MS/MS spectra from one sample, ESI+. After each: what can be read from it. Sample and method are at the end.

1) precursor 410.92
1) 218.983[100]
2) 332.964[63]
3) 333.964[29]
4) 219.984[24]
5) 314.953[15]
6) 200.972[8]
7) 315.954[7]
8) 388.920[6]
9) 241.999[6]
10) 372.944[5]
Reads as inorganic or metal-containing ion. Observed at 151 s.

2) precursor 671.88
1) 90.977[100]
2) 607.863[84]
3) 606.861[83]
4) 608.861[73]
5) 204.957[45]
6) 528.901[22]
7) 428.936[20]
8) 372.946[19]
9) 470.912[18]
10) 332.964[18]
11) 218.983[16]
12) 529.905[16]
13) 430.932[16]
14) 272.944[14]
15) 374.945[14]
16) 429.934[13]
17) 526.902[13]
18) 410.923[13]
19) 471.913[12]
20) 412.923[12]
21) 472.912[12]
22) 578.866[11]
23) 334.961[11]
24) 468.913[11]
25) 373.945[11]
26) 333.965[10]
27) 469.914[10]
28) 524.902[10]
Reads as inorganic or metal-containing ion. Observed at 152 s.

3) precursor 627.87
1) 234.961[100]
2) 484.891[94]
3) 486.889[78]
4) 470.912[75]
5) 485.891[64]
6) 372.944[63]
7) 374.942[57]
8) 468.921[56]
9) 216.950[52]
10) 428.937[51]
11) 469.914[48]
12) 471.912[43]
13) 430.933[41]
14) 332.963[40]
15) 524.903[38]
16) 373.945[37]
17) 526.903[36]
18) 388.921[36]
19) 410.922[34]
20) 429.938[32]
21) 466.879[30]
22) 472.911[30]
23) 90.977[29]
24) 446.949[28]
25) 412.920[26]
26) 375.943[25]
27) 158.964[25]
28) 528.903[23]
Reads as inorganic or metal-containing ion. Observed at 152 s.

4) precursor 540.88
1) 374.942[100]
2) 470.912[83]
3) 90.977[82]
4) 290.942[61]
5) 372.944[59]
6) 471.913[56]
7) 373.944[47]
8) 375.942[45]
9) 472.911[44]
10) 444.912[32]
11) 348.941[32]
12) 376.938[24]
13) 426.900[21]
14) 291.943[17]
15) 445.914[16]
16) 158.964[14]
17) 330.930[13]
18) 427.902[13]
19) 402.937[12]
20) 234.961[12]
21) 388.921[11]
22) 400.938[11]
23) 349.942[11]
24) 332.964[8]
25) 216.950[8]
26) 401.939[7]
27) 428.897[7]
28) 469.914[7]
Reads as inorganic or metal-containing ion. Observed at 153 s.

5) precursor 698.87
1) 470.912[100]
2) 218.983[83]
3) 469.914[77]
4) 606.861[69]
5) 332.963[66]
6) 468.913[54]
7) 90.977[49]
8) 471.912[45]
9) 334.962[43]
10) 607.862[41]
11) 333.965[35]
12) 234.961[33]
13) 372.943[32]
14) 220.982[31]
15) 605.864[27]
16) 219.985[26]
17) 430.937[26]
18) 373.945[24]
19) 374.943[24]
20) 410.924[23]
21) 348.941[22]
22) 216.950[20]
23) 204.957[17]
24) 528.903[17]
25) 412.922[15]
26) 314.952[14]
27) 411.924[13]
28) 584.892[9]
Reads as inorganic or metal-containing ion. Observed at 153 s.

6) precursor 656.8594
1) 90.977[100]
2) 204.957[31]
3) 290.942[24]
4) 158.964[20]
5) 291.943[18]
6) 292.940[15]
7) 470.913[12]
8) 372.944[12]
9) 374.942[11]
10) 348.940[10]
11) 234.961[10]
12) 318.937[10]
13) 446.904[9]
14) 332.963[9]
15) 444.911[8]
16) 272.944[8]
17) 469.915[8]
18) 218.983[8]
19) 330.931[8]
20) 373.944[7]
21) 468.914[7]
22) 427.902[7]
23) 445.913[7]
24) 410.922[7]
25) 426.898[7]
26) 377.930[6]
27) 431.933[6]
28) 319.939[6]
Reads as inorganic or metal-containing ion. Observed at 153 s.

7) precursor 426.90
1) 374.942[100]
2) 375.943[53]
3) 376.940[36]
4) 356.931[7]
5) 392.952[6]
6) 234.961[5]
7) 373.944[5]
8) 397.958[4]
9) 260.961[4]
Reads as inorganic or metal-containing ion. Observed at 153 s.

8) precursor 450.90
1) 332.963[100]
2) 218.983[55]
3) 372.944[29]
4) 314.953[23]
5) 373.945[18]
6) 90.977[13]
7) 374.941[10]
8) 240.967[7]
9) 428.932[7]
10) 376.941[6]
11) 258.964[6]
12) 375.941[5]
Reads as inorganic or metal-containing ion. Observed at 153 s.

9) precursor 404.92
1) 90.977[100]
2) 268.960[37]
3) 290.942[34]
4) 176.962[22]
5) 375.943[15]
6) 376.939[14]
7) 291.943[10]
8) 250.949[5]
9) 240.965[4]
Reads as inorganic or metal-containing ion. Observed at 154 s.

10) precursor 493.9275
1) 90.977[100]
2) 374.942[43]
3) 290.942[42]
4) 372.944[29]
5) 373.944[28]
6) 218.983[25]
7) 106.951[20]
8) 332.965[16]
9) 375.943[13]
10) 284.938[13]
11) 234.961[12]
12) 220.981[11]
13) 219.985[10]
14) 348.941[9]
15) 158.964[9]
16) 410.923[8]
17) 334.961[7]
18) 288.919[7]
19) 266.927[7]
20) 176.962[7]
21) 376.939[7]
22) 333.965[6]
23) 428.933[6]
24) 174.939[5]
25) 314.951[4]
Reads as inorganic or metal-containing ion. Observed at 154 s.

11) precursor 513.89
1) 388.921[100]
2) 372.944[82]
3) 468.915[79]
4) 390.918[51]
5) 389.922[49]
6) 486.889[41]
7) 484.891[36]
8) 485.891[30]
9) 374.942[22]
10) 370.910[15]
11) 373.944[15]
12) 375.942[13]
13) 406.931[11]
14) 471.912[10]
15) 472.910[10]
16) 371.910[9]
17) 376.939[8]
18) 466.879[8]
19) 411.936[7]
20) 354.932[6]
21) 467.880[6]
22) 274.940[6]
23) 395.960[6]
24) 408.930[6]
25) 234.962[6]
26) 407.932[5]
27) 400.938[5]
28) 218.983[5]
Reads as inorganic or metal-containing ion. Observed at 154 s.

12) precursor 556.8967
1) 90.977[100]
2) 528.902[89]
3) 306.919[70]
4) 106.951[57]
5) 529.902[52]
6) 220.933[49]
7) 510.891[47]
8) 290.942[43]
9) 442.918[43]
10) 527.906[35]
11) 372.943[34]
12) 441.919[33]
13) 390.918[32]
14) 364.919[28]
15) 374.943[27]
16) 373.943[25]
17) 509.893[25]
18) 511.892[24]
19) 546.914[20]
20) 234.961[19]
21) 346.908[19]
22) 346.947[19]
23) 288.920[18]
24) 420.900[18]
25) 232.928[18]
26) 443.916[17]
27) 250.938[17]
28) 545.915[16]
Reads as inorganic or metal-containing ion. Observed at 155 s.

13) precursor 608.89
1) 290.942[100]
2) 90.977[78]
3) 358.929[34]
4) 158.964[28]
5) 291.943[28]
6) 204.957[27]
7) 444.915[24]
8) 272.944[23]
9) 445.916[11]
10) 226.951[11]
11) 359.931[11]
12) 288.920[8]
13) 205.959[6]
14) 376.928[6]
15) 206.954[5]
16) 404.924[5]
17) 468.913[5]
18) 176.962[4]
Reads as inorganic or metal-containing ion. Observed at 155 s.

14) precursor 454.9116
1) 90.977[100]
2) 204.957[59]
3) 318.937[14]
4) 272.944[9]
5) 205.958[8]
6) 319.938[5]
Reads as inorganic or metal-containing ion. Observed at 155 s.

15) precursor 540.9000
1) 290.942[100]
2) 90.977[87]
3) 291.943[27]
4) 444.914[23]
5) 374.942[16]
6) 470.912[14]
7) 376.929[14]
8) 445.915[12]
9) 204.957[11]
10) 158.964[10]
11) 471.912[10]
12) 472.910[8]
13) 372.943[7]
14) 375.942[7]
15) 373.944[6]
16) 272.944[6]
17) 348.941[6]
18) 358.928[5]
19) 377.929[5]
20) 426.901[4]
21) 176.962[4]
Reads as inorganic or metal-containing ion. Observed at 155 s.

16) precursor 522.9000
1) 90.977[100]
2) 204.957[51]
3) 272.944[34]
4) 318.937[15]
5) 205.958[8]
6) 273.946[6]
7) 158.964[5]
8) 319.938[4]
Reads as inorganic or metal-containing ion. Observed at 156 s.

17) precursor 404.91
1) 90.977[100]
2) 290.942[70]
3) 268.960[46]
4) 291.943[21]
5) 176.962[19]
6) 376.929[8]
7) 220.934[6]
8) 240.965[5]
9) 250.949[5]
Reads as inorganic or metal-containing ion. Observed at 157 s.

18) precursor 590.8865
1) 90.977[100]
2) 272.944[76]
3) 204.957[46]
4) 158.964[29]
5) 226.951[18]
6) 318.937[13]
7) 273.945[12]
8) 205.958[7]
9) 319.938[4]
Reads as inorganic or metal-containing ion. Observed at 157 s.

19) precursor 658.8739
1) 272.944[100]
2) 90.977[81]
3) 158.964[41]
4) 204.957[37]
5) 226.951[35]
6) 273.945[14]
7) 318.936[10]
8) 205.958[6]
Reads as inorganic or metal-containing ion. Observed at 157 s.

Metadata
Organism: Theonella swinhoei
Acquired on: Q Exactive
Preparation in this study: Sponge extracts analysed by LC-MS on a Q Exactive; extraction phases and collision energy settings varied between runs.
This injection: material: sponge tissue
Title: Theonella swinhoei (white chemotype)
MassIVE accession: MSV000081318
